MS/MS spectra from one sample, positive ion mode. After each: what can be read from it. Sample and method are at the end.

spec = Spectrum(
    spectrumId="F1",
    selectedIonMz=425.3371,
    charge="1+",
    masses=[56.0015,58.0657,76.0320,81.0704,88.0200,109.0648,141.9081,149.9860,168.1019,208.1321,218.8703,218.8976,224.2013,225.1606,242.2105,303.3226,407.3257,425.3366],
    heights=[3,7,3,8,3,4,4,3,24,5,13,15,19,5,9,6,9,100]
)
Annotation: Tentative composition C24H45N2O4+. (p = 0.65). tR 253 s.
Assigned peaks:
58.0657: C3H8N+
81.0704: C6H9+
109.0648: C7H9O+
168.1019: C9H14NO2+
224.2013: C14H26NO+
225.1606: C12H21N2O2+
425.3366: C24H45N2O4+ (precursor)

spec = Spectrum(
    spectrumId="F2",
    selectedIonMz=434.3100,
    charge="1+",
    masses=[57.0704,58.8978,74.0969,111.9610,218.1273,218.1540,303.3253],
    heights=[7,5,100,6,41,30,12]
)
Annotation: Tentative composition C22H44NO7+. (p = 0.83). tR 254 s.
Assigned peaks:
57.0704: C4H9+
74.0969: C4H12N+
218.1540: C14H20NO+

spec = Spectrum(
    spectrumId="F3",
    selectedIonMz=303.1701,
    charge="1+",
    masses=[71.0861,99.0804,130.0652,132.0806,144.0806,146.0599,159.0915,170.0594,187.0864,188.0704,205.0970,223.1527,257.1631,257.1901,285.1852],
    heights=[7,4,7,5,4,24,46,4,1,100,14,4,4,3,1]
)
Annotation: C17H23N2O3+; most likely C17H22N2O3 as [M+H]+. No structure assigned. Likely class: Carboxylic acids and derivatives. (p = 1.00). tR 255 s.
Chance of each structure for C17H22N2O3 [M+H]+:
2-(hexanoylamino)-3-(1H-indol-3-yl)propanoic acid, CCCCCC(=O)NC(Cc1c[nH]c2ccccc12)C(=O)O (in silico) (9%)
3-(1H-indol-3-yl)-2-(3-methylpentanoylamino)propanoic acid, CCC(C)CC(=O)NC(Cc1c[nH]c2ccccc12)C(=O)O (8%)
CC(C)C(C)C(=O)NC(Cc1c[nH]c2ccccc12)C(=O)O (7%)
none of these (76%)
Assigned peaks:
71.0861: C5H11+
99.0804: C6H11O+
130.0652: C9H8N+
132.0806: C9H10N+
144.0806: C10H10N+
146.0599: C9H8NO+
159.0915: C10H11N2+
170.0594: C11H8NO+
188.0704: C11H10NO2+
205.0970: C11H13N2O2+ (C6H10O lost)

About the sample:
Organism: Bacillus subtilis
Mass spectrometer: Q Exactive HF
Preparation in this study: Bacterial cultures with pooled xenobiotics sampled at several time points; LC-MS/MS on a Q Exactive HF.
Method: Q Exactive HF
Time: time point 0
Study: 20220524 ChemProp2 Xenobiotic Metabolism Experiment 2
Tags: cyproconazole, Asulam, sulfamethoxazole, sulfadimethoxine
